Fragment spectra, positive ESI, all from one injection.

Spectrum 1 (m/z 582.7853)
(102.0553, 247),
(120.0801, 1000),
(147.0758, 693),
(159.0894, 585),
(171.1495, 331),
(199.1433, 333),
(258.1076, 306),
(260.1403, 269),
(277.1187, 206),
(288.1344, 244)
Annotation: Small ions: 102.0553 C4H8NO2+. No confident formula. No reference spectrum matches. RT 4.2 min.

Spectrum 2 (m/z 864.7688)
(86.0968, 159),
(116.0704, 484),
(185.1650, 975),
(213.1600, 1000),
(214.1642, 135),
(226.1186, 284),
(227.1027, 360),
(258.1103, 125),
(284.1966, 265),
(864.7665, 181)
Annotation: Small ions: 116.0704 C5H10NO2+, 86.0968 C5H12N+. Possible markers: 86.0968 (leucine or isoleucine immonium). No confident formula. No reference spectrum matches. RT 3.9 min.

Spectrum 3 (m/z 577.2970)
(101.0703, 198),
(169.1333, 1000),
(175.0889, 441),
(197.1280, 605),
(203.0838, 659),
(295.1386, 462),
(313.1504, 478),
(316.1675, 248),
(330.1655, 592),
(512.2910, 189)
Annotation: Small ions: 101.0703 C4H9N2O+. No confident formula. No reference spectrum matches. RT 4.0 min.

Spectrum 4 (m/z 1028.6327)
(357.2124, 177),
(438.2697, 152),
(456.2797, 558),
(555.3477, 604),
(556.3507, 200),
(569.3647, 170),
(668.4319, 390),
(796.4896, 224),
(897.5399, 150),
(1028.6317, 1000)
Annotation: Likely formula C47H85N11O14 ([M+H]+, ion C47H86N11O14+). Likely class: Carboxylic acids and derivatives. (p = 0.95). RT 4.5 min.

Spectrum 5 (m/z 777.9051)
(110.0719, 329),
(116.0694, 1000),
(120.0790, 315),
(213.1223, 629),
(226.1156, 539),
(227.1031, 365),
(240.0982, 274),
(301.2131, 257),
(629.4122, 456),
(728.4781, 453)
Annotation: Small ions: 116.0694 C5H10NO2+. No confident formula. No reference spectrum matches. RT 4.3 min.

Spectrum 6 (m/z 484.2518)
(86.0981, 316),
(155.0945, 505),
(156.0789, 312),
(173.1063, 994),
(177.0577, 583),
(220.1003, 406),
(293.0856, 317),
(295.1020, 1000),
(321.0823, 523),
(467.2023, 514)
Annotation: No confident formula. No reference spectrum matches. RT 3.8 min.

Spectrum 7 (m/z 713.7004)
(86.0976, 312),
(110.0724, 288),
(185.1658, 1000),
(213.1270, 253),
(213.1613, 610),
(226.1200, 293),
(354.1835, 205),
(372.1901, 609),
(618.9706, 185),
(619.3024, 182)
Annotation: Small ions: 86.0976 C5H12N+. Possible markers: 86.0976 (leucine or isoleucine immonium). No confident formula. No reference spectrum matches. RT 3.9 min.

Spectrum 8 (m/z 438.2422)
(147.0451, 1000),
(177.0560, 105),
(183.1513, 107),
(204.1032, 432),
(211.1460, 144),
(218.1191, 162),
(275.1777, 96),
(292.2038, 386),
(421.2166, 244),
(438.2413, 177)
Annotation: [M+H]+ of C25H31N3O4, probably Dicoumaroyl Spermidine, O=C(C=Cc1ccc(O)cc1)NCCCCNCCCNC(=O)C=Cc1ccc(O)cc1. (p = 0.74). RT 3.9 min.
Possible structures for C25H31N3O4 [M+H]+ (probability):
- Dicoumaroyl Spermidine, O=C(C=Cc1ccc(O)cc1)NCCCCNCCCNC(=O)C=Cc1ccc(O)cc1 0.74
- O=C1CC(c2ccc(O)cc2)NCCCN(C(=O)C=Cc2ccc(O)cc2)CCCCN1 0.07
- other 0.19
Fragment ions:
- 147.0451 C9H7O2+ coumaroyl acylium
- 177.0560 C10H9O3+
- 204.1032 C12H14NO2+ (*CCCNC(=O)C=Cc1ccc(O)cc1)
- 211.1460 C11H19N2O2+
- 218.1191 C13H16NO2+ (*CCCCNC(=O)C=Cc1ccc(O)cc1)
- 438.2413 C25H32N3O4+ (precursor)

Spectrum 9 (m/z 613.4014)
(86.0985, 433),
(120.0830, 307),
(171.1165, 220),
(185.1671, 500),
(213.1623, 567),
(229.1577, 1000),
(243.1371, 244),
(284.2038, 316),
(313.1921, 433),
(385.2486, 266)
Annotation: No confident formula. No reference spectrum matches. RT 3.8 min.

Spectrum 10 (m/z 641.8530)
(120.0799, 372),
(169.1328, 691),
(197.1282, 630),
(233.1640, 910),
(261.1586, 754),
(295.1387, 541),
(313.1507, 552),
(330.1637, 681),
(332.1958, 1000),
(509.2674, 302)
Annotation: No confident formula. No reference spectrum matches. RT 4.4 min.

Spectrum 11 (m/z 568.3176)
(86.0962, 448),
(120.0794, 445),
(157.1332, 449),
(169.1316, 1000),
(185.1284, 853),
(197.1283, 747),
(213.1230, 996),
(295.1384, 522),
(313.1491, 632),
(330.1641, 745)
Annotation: Ion formula probably C29H46NO10+. This spectrum alone may not be enough to confirm it. Much of the strong signal is not assigned to this ion. RT 4.1 min.

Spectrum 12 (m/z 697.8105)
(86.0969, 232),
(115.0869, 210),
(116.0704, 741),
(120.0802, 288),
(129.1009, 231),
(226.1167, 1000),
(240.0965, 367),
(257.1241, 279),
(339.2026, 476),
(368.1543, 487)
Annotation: Small ions: 116.0704 C5H10NO2+, 115.0869 C5H11N2O+, 86.0969 C5H12N+. Possible markers: 86.0969 (leucine or isoleucine immonium). No confident formula. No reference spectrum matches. RT 4.2 min.

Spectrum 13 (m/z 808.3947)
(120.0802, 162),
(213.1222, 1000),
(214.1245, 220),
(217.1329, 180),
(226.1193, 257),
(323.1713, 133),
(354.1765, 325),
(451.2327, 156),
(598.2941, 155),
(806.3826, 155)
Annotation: No confident formula. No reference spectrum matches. RT 4.2 min.

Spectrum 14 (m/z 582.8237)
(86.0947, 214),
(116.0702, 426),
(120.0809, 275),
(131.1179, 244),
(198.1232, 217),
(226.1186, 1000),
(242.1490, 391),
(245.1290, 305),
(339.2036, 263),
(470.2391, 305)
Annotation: Small ions: 120.0809 C8H10N+, 116.0702 C5H10NO2+. Possible markers: 120.0809 (phenylalanine immonium). No confident formula. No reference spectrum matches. RT 4.4 min.

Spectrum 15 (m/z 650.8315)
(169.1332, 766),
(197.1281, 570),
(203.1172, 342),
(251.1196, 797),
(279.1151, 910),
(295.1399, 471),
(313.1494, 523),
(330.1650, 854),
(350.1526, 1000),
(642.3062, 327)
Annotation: No confident formula. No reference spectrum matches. RT 4.4 min.

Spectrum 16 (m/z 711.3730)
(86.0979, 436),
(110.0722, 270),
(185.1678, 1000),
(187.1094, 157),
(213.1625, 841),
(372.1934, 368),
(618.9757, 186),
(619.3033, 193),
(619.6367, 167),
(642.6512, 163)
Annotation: Small ions: 86.0979 C5H12N+. Possible markers: 86.0979 (leucine or isoleucine immonium). No confident formula. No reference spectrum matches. RT 3.8 min.

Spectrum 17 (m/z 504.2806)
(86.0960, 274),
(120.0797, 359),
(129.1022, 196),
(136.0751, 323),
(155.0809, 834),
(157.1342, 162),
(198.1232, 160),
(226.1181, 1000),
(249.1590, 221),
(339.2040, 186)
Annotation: Ion formula probably C25H38N5O6+. (p = 0.58). RT 4.0 min.
Fragment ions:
- 86.0960 C5H12N+
- 120.0797 C8H10N+
- 129.1022 C6H13N2O+
- 136.0751 C8H10NO+
- 155.0809 C7H11N2O2+
- 157.1342 C8H17N2O+
- 198.1232 C9H16N3O2+
- 226.1181 C10H16N3O3+
- 249.1590 C14H21N2O2+

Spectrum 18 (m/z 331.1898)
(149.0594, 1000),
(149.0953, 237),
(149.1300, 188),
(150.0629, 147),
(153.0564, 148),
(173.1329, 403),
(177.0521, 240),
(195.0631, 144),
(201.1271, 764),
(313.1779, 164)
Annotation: Likely formula C20H26O4 ([M+H]+, ion C20H27O4+). (p = 0.71). RT 4.5 min.
Fragment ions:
- 149.0594 C9H9O2+
- 149.0953 C10H13O+
- 173.1329 C13H17+
- 201.1271 C14H17O+
- 313.1779 C20H25O3+ loss of H2O

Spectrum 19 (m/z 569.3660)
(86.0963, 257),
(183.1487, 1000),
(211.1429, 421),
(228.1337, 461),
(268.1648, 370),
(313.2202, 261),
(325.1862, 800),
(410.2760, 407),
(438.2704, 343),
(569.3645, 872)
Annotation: Ion formula probably C27H49N6O7+. (p = 0.82). RT 4.3 min.
Possible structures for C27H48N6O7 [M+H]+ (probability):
- CC(C)CC(NC(=O)CNC(=O)C(CC(C)C)NC(=O)C1CCCN1)C(=O)NC(CC(C)C)C(=O)NCC(=O)O 0.19
- CCC(C)C(NC(=O)C(CC(N)=O)NC(=O)C(NC(=O)C1CCCN1)C(C)CC)C(=O)NC(CC(C)C)C(=O)O (in silico) 0.04
- CCC(C)C(NC(=O)C(NC(=O)C(CC(N)=O)NC(=O)C(NC(=O)C1CCCN1)C(C)CC)C(C)CC)C(=O)O (in silico) 0.04
- other 0.73
Fragment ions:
- 86.0963 C5H12N+
- 183.1487 C10H19N2O+
- 228.1337 C10H18N3O3+
- 268.1648 C13H22N3O3+
- 313.2202 C10H29N6O5+
- 410.2760 C20H36N5O4+
- 438.2704 C21H36N5O5+
- 569.3645 C27H49N6O7+ (precursor)

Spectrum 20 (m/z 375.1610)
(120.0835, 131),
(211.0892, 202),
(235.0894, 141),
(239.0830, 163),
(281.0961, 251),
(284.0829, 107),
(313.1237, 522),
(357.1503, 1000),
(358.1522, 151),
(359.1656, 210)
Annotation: Losses from the precursor: H2O to 357.1503. Formula candidates: C19H21F2N4O2+ (95% of fragment height). Top candidate: [M+H]+ of C19H20F2N4O2. Assuming C19H21F2N4O2+: fragments: 357.1503 C19H19F2N4O+, 313.1237 C17H15F2N4+, 284.0829 C15H11FN3O2+, 239.0830 C14H11N2O2+, 211.0892 C10H12FN2O2+, 120.0835 C5H11FNO+. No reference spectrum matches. RT 3.8 min.

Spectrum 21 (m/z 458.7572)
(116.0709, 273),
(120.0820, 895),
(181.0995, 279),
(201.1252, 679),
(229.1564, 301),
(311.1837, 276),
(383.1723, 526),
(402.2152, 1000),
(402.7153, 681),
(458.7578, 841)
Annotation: Small ions: 116.0709 C5H10NO2+. No confident formula. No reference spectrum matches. RT 3.9 min.

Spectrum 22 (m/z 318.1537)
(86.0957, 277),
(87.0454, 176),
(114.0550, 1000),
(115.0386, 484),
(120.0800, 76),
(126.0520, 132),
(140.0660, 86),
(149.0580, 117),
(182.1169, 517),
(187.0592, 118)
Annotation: Small ions: 114.0550 C5H8NO2+, 87.0454 C4H7O2+, 86.0957 C5H12N+. Possible markers: 86.0957 (leucine or isoleucine immonium). No confident formula. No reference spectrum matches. RT 4.2 min.

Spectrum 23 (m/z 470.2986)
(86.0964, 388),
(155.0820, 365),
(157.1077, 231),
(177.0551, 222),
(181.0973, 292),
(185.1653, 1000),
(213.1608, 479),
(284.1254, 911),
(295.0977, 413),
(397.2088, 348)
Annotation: Small ions: 86.0964 C5H12N+. Possible markers: 86.0964 (leucine or isoleucine immonium). No confident formula. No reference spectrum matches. RT 3.9 min.

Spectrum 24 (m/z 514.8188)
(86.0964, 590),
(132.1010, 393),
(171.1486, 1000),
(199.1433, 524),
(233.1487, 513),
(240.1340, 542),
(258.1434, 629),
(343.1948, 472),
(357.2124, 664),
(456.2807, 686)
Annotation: Small ions: 86.0964 C5H12N+. Possible markers: 86.0964 (leucine or isoleucine immonium). No confident formula. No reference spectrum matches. RT 4.5 min.

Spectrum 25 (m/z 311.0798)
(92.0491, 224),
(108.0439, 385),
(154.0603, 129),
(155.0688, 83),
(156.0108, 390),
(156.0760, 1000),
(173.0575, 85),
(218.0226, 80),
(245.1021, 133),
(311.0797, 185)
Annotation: [M+H]+ of C12H14N4O4S, probably Sulfadimethoxine, COc1cc(NS(=O)(=O)c2ccc(N)cc2)nc(OC)n1. Likely class: Benzene and substituted derivatives. (p = 0.79). RT 4.4 min.
Possible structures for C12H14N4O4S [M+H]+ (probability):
- Sulfadimethoxine, COc1cc(NS(=O)(=O)c2ccc(N)cc2)nc(OC)n1 0.79
- sulphamoprine, COc1cc(OC)nc(NS(=O)(=O)c2ccc(N)cc2)n1 0.09
- Sulfadoxine, COc1ncnc(NS(=O)(=O)c2ccc(N)cc2)c1OC 0.05
- other 0.07
Fragment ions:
- 92.0491 C6H6N+ (*c1ccc(N)cc1)
- 108.0439 C6H6NO+
- 154.0603 C6H8N3O2+ (*Nc1cc(OC)nc(OC)n1)
- 156.0108 C6H6NO2S+ (*S(=O)(=O)c1ccc(N)cc1)
- 156.0760 C6H10N3O2+ (*Nc1cc(OC)nc(OC)n1)
- 218.0226 C6H8N3O4S+ (*S(=O)(=O)Nc1cc(OC)nc(OC)n1)
- 245.1021 C12H13N4O2+ loss of H2O2S
- 311.0797 C12H15N4O4S+ (precursor)

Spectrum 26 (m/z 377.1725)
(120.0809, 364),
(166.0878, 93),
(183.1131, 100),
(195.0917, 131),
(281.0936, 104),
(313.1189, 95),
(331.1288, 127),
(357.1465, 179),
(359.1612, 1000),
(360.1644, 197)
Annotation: Likely formula C19H24N2O6 ([M+H]+, ion C19H25N2O6+). (p = 0.76). RT 3.9 min.
Fragment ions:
- 120.0809 C8H10N+
- 166.0878 C9H12NO2+
- 183.1131 C9H15N2O2+
- 195.0917 C13H11N2+
- 281.0936 C16H13N2O3+ loss of C3H12O3
- 313.1189 C17H17N2O4+ loss of C2H8O2
- 331.1288 C17H19N2O5+ loss of C2H6O
- 359.1612 C19H23N2O5+ loss of H2O

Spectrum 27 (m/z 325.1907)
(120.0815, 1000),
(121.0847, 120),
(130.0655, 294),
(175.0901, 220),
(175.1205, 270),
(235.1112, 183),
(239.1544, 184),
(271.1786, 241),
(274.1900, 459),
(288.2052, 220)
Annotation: Small ions: 130.0655 C9H8N+, 120.0815 C8H10N+. Possible markers: 130.0655 (indole methylene), 120.0815 (phenylalanine immonium). No confident formula. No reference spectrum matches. RT 3.9 min.

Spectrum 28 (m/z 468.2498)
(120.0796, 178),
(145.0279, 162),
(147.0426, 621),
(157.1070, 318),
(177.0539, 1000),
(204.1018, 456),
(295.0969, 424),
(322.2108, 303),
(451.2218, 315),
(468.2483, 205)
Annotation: Tentatively COc1cc(C=CC(=O)NCCCCN(CCCN)C(=O)C=Cc2ccc(O)cc2)ccc1O or a related isomer (C26H33N3O5, [M+H]+). Likely class: Cinnamic acids and derivatives. (p = 0.52). RT 4.0 min.
Possible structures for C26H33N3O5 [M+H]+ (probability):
- COc1cc(C=CC(=O)NCCCCN(CCCN)C(=O)C=Cc2ccc(O)cc2)ccc1O 0.11
- COc1cc(C=CC(=O)NCCCCNCCCNC(=O)C=Cc2ccc(O)cc2)ccc1O 0.11
- COc1cc(C=CC(=O)N(CCCCN)CCCNC(=O)C=Cc2ccc(O)cc2)ccc1O 0.10
- COc1cc(C=CC(=O)NCCCNCCCCNC(=O)C=Cc2ccc(O)cc2)ccc1O 0.05
- other 0.63
Fragment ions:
- 120.0796 C8H10N+
- 145.0279 C9H5O2+
- 177.0539 C10H9O3+
- 204.1018 C12H14NO2+
- 295.0969 C18H15O4+
- 322.2108 C17H28N3O3+
- 451.2218 C26H31N2O5+ loss of NH3
- 468.2483 C26H34N3O5+ (precursor)

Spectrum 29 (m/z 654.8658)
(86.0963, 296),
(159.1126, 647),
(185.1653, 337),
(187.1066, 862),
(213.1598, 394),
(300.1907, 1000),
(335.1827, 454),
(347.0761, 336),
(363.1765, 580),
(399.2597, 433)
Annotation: Small ions: 86.0963 C5H12N+. Possible markers: 86.0963 (leucine or isoleucine immonium). No confident formula. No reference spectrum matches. RT 4.2 min.

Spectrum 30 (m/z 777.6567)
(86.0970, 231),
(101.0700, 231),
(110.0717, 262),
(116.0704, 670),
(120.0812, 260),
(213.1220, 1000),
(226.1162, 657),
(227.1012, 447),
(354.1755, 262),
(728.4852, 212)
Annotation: Small ions: 120.0812 C8H10N+, 116.0704 C5H10NO2+, 101.0700 C4H9N2O+, 86.0970 C5H12N+. Possible markers: 120.0812 (phenylalanine immonium), 86.0970 (leucine or isoleucine immonium). No confident formula. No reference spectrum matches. RT 4.3 min.

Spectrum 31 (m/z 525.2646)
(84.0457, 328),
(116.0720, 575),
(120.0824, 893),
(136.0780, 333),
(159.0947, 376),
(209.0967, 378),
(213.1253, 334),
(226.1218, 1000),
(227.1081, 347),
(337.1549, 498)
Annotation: Small ions: 116.0720 C5H10NO2+, 84.0457 C4H6NO+. Possible markers: 84.0457 (glutamate or glutamine fragment). No confident formula. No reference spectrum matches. RT 3.8 min.

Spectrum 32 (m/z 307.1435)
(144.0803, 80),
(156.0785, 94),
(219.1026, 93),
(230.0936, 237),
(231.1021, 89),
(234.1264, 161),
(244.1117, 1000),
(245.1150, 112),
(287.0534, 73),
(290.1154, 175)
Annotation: [M+H]+ of C19H18N2O2; best candidate, uncertain: O=C(O)C1Cc2c([nH]c3ccccc23)C(Cc2ccccc2)N1. (p = 0.67). RT 4.2 min.
Possible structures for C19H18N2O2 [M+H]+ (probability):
- O=C(O)C1Cc2c([nH]c3ccccc23)C(Cc2ccccc2)N1 0.67
- other 0.33
Fragment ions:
- 144.0803 C10H10N+
- 234.1264 C17H16N+ loss of C2H3NO2
- 244.1117 C18H14N+ loss of CH5NO2
- 290.1154 C19H16NO2+ loss of NH3

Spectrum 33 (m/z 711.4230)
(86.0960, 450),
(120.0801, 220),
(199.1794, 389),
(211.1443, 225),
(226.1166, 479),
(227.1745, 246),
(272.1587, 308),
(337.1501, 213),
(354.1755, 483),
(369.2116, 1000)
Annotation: Small ions: 86.0960 C5H12N+. Possible markers: 86.0960 (leucine or isoleucine immonium). No confident formula. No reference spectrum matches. RT 4.3 min.

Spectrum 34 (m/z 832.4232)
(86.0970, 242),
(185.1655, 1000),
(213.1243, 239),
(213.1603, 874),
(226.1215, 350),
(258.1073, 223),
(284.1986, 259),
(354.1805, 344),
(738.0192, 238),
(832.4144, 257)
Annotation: Small ions: 86.0970 C5H12N+. Possible markers: 86.0970 (leucine or isoleucine immonium). No confident formula. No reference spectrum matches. RT 3.9 min.

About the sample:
Source given for the study: food metagenome
MS platform: maXis
Material: berliner weisse beer
Extract: ethanol extraction
Beverage category: wheat beer
Method: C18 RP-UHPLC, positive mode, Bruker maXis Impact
Project: GFOP beverage
Repository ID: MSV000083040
